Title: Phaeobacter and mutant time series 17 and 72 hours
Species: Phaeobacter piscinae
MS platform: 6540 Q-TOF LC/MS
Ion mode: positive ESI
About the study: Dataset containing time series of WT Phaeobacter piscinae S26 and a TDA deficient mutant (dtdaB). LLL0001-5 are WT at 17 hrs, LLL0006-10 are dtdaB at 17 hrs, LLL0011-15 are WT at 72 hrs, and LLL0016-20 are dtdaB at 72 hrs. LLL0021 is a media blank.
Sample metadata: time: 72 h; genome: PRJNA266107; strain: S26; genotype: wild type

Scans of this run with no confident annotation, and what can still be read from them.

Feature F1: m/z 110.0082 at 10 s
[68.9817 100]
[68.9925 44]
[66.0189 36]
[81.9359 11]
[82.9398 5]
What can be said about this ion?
Best ion formula, uncertain: CH4NO5+. Much of the strong signal is not assigned to this ion.

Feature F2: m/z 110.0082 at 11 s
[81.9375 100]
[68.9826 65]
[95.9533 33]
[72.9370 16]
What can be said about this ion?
Likely inorganic or metal-containing ion.

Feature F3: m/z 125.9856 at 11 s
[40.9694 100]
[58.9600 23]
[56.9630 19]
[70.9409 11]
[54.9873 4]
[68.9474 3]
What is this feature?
Likely inorganic or metal-containing ion.

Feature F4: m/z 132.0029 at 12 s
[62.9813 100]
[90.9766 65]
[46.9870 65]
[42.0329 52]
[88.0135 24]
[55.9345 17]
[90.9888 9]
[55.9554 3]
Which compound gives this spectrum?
Likely inorganic or metal-containing ion.

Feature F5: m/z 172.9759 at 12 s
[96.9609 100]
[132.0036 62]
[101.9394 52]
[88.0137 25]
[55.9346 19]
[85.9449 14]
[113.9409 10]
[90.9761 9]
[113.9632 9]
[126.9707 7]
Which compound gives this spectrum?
Likely inorganic or metal-containing ion.

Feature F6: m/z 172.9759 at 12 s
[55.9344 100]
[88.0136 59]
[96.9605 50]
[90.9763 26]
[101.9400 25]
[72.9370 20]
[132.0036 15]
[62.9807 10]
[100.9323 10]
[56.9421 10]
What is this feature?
Likely inorganic or metal-containing ion.

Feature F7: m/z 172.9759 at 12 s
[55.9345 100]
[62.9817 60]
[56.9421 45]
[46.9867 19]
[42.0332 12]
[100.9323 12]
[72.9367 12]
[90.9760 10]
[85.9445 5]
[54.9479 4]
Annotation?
Likely inorganic or metal-containing ion.

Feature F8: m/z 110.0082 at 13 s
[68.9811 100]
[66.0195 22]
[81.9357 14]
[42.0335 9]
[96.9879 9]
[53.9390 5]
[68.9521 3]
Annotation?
Likely inorganic or metal-containing ion.

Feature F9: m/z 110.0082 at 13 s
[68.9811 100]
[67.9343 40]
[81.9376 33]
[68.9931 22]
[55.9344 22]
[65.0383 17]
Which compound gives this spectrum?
Best ion formula, uncertain: CH4NO5+. A better scan would help confirm this. Much of the strong signal is not assigned to this ion.

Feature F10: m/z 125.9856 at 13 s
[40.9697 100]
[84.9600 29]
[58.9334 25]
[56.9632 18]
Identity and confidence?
Likely inorganic or metal-containing ion. A better scan would help confirm this.

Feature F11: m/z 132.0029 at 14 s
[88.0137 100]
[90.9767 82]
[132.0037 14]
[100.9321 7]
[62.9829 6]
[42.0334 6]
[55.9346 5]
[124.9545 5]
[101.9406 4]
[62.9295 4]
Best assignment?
Likely inorganic or metal-containing ion. A better scan would help confirm this.

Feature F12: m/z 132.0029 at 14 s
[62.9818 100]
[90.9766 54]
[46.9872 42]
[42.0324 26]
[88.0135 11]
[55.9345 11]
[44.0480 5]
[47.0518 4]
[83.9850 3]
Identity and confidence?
Likely inorganic or metal-containing ion.

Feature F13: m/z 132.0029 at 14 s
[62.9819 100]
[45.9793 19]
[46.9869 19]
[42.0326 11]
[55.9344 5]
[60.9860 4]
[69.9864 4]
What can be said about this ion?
Likely inorganic or metal-containing ion.

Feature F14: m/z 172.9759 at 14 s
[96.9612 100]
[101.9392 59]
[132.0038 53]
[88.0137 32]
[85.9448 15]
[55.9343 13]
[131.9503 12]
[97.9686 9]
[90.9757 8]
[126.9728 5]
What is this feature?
Likely inorganic or metal-containing ion.

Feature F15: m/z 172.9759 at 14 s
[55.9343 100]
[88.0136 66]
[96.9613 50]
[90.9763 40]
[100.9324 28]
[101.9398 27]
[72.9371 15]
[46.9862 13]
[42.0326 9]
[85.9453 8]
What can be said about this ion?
Likely inorganic or metal-containing ion.

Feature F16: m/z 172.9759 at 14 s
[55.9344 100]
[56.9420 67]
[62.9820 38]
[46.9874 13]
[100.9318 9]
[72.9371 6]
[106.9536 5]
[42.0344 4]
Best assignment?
Likely inorganic or metal-containing ion.

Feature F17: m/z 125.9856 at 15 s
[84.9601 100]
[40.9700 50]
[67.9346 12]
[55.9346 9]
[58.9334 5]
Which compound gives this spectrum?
Likely inorganic or metal-containing ion.

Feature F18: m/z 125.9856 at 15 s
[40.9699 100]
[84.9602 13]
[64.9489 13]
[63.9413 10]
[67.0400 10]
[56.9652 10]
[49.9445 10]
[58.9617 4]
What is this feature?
Likely inorganic or metal-containing ion.

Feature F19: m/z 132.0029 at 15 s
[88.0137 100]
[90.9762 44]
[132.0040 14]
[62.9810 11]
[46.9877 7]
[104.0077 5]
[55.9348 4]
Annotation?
Likely inorganic or metal-containing ion. A better scan would help confirm this.

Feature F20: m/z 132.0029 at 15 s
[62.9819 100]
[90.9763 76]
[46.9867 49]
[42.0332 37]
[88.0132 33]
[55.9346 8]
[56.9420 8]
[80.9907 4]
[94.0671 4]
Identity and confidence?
Likely inorganic or metal-containing ion.

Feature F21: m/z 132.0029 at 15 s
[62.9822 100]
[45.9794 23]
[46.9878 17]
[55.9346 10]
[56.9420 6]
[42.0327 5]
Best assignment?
Likely inorganic or metal-containing ion.

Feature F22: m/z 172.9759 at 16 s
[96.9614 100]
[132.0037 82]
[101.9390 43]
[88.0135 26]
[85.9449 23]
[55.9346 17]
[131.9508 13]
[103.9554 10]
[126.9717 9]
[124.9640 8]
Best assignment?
Likely inorganic or metal-containing ion.

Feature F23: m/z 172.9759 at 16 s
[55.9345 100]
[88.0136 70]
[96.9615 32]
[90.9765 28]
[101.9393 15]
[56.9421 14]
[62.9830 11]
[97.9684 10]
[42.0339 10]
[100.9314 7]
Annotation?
Likely inorganic or metal-containing ion.

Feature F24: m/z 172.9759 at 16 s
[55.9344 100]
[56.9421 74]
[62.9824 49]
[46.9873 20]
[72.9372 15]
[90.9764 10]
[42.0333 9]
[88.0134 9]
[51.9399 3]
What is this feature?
Likely inorganic or metal-containing ion.

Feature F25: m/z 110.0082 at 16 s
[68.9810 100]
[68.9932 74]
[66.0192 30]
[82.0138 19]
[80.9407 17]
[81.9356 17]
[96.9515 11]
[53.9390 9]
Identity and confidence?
Best ion formula, uncertain: CH4NO5+. Much of the strong signal is not assigned to this ion.

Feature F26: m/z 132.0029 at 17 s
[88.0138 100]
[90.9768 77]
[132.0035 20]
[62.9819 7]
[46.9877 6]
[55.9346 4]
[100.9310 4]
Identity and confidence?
Likely inorganic or metal-containing ion. A better scan would help confirm this.

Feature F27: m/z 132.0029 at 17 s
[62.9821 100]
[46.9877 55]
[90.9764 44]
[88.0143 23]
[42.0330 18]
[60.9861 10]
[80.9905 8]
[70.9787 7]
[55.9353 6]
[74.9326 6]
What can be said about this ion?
Likely inorganic or metal-containing ion.

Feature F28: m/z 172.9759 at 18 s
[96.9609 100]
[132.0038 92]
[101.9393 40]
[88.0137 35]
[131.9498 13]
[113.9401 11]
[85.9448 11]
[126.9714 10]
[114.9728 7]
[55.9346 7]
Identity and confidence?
Likely inorganic or metal-containing ion.

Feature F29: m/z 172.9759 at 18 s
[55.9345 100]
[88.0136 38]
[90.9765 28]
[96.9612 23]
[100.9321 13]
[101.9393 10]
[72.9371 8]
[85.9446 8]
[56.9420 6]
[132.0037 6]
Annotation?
Likely inorganic or metal-containing ion.

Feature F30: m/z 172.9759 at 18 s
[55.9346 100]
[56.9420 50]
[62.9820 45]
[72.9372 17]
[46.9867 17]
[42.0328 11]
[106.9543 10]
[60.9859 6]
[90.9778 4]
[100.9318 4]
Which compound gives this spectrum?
Likely inorganic or metal-containing ion.

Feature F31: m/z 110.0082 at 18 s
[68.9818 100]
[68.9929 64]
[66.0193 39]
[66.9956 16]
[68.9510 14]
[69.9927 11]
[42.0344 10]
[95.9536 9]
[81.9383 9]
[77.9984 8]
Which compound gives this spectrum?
Best ion formula, uncertain: CH4NO5+. Much of the strong signal is not assigned to this ion.

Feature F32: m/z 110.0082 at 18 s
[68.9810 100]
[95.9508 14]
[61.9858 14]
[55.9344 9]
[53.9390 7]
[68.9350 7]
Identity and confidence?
Likely inorganic or metal-containing ion.

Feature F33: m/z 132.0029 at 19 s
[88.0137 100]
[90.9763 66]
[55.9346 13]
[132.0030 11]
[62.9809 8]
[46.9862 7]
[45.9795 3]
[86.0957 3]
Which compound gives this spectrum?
Likely inorganic or metal-containing ion. A better scan would help confirm this.

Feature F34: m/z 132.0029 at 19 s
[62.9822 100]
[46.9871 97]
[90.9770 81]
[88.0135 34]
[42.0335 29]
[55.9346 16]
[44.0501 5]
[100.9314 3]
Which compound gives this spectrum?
Likely inorganic or metal-containing ion.
